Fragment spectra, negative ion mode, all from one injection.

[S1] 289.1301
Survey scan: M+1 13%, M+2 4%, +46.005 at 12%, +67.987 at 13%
57.035;399[C3H5O-] 58.006;164 59.014;596[C2H3O2-] 87.009;513[C3H3O3-] 94.884;176 97.066;409[C6H9O-] 112.986;714 113.061;180[C6H9O2-] 225.960;153 261.891;210 289.130;999[precursor]
-> Tentative composition C13H21O7-. Confidence 0.73. Retention 1.2 min. Energy setting: 28.

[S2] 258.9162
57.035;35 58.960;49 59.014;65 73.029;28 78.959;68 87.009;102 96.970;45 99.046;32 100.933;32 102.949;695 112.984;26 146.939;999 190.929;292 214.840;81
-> Likely inorganic or metal-containing ion. Confidence 0.80. The spectrum may be mixed. Retention 1.3 min. Energy setting: 28.

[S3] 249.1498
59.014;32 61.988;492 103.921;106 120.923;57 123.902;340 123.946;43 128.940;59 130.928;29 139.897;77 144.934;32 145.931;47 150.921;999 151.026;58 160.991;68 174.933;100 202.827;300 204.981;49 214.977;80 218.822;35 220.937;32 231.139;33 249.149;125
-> Ion formula C15H21O3-; adduct and structure open. This scan alone may not settle the call. The spectrum may be mixed. Retention 0.6 min. Energy setting: 28.

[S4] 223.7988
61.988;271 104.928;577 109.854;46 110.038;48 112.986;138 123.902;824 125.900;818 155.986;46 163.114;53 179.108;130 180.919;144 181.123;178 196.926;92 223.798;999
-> Likely inorganic or metal-containing ion. Confidence 0.80. The spectrum may be mixed. Retention 0.8 min. Energy setting: 28.

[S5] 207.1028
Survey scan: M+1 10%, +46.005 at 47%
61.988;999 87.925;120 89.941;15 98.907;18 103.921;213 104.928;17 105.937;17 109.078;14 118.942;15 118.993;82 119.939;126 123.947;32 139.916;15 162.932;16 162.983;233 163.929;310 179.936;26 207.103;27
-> Ion formula C12H15O3-; adduct and structure open. This scan alone may not settle the call. Much of the strong signal is not assigned to this ion. Retention 0.6 min. Energy setting: 28.

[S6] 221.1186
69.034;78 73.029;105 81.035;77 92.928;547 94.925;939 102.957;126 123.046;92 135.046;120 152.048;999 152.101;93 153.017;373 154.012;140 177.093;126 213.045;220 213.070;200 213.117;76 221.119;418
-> Ion formula C13H17O3-; adduct and structure open. Much of the strong signal is not assigned to this ion. Retention 1.3 min. Energy setting: 28.

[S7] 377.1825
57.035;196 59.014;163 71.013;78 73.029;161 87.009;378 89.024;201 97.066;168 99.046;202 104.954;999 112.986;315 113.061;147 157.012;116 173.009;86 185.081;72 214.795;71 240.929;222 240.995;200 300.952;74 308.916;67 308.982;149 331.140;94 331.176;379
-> Tentative composition C17H29O9-. Much of the strong signal is not assigned to this ion. The spectrum may be mixed. Retention 1.4 min. Energy setting: 28.

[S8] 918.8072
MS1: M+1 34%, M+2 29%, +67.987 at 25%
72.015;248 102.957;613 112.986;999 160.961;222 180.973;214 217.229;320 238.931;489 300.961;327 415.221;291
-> Reads as salt cluster ion (C13H13O26ClNa13-). This scan alone may not settle the call. Confidence 0.89. Retention 1.4 min. Energy setting: 28.

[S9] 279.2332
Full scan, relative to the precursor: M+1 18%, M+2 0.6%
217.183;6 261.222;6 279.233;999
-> Ion formula C18H31O2-; adduct and structure open. Another ion of the same compound would help confirm this. Retention 0.1 min. Energy setting: 28.

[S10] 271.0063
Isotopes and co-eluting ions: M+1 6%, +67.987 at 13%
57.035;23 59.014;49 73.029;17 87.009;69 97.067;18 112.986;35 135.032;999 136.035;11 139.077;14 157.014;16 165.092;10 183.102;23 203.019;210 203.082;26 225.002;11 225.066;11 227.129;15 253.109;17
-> By mass alone: 87.009 C3H3O3-. Formula candidates: C6H11N2O6S2- (53% of fragment height). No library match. Retention 1.4 min. Energy setting: 28.

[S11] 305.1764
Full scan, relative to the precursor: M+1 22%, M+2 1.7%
59.014;33[C2H3O2-] 61.988;33 65.957;15 66.920;14 85.029;22[C4H5O2-] 87.009;20[C3H3O3-] 120.910;17 121.030;257[C7H5O2-] 123.045;16 132.035;14 134.038;174[C8H6O2-•] 147.009;63 153.129;150[C10H17O-] 155.144;501[C10H19O-] 211.794;15 214.776;28 214.798;26 233.191;48[C16H25O- loss of C2O3] 261.186;138[C17H25O2- loss of CO2] 287.166;18 300.981;30 305.177;999[precursor]
-> Likely Decyl hydrogen phthalate, CCCCCCCCCCOC(=O)c1ccccc1C(=O)O or a close isomer (C18H26O4, [M-H]-). Likely class: Benzene and substituted derivatives. Confidence 0.82. Retention 0.1 min. Energy setting: 28.
Candidates for C18H26O4 [M-H]-, with the chance of each: Monoisodecyl phthalate, CC(C)CCCCCCCOC(=O)c1ccccc1C(=O)O: 0.07; Decyl hydrogen phthalate, CCCCCCCCCCOC(=O)c1ccccc1C(=O)O: 0.07; not listed: 0.86

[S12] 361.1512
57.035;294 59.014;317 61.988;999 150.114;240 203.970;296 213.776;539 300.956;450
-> By mass alone: 150.114 C6H16NO3-, 59.014 C2H3O2-, 57.035 C3H5O-. No confident formula. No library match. The spectrum may be mixed. Retention 0.4 min. Energy setting: 28.

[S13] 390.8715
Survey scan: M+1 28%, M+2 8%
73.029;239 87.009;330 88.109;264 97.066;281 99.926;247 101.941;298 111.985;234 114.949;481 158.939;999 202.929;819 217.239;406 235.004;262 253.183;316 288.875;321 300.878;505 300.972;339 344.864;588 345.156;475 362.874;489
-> Likely inorganic or metal-containing ion. Confidence 0.65. Retention 1.3 min. Energy setting: 28.

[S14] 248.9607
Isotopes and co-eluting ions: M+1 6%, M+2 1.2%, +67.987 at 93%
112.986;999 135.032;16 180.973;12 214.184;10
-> Likely inorganic or metal-containing ion. Confidence 0.65. Retention 1.4 min. Energy setting: 28.

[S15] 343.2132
57.035;309[C3H5O-] 59.014;472[C2H3O2-] 61.988;499 71.050;241[C4H7O-] 73.029;255[C3H5O2-] 86.091;187 87.009;234[C3H3O3-] 87.046;169[C4H7O2-] 97.066;285[C6H9O-] 99.046;223[C5H7O2-] 209.118;268[C12H17O3-] 215.129;258[C11H19O4-] 217.174;390 297.244;963 297.278;236 307.192;567[C18H27O4- loss of 2 H2O] 325.204;470 343.215;999[precursor]
-> Tentative composition C18H31O6-. Confidence 0.58. The spectrum may be mixed. Retention 0.1 min. Energy setting: 28.

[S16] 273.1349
57.035;194[C3H5O-] 59.014;819[C2H3O2-] 67.094;82 71.013;82[C3H3O2-] 73.029;78[C3H5O2-] 87.009;536[C3H3O3-] 87.045;88[C4H7O2-] 97.066;102[C6H9O-] 99.046;125[C5H7O2-] 101.945;87 112.986;91 113.061;146[C6H9O2-] 114.990;82 125.097;118[C8H13O-] 130.984;437 144.843;79 158.979;999 169.088;229[C9H13O3-] 213.077;839[C10H13O5- loss of C3H8O] 273.134;879[precursor]
-> Tentative composition C13H21O6-. Confidence 0.51. The spectrum may be mixed. Retention 1.2 min. Energy setting: 28.

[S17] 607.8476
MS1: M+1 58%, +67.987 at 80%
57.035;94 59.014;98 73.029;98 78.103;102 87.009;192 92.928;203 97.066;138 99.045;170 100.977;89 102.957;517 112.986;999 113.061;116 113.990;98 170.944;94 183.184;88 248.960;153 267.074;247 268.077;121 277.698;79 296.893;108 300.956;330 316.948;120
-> By mass alone: 113.061 C6H9O2-, 99.045 C5H7O2-, 97.066 C6H9O-, 87.009 C3H3O3-, 73.029 C3H5O2-, 59.014 C2H3O2-, 57.035 C3H5O-. No confident formula. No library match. Retention 1.4 min. Energy setting: 28.

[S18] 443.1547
61.988;141 68.995;393 87.009;71[C3H3O3-] 102.090;74 112.986;999[C2F3O2-] 215.822;119 300.956;93
-> Tentative composition C18H26F3O9-. Another ion of the same compound would help confirm this. Confidence 0.79. The spectrum may be mixed. Retention 1.2 min. Energy setting: 28.

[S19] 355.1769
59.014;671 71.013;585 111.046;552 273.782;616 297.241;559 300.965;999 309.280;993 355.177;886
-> Tentative composition C18H27O7-. Another ion of the same compound would help confirm this. The spectrum may be mixed. Retention 0.3 min. Energy setting: 28.

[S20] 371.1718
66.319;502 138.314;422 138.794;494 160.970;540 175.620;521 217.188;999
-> Tentative composition C18H27O8-. Another ion of the same compound would help confirm this. Much of the strong signal is not assigned to this ion. The spectrum may be mixed. Retention 0.4 min. Energy setting: 28.

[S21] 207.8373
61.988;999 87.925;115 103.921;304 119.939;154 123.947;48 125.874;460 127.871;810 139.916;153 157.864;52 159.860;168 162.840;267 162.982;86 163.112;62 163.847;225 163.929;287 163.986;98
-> Likely inorganic or metal-containing ion. Confidence 0.80. The spectrum may be mixed. Retention 1.0 min. Energy setting: 28.

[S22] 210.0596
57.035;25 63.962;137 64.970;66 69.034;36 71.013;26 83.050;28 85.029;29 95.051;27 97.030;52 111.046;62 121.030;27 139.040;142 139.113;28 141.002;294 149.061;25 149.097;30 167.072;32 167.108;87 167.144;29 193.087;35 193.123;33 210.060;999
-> By mass alone: 111.046 C6H7O2-, 97.030 C5H5O2-, 95.051 C6H7O-, 85.029 C4H5O2-, 83.050 C5H7O-, 57.035 C3H5O-. No confident formula. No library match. The spectrum may be mixed. Retention 0.3 min. Energy setting: 28.

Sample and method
Species: Mus musculus
Mass spectrometer: Thermo Q Exactive HF hybrid Orbitrap
Sample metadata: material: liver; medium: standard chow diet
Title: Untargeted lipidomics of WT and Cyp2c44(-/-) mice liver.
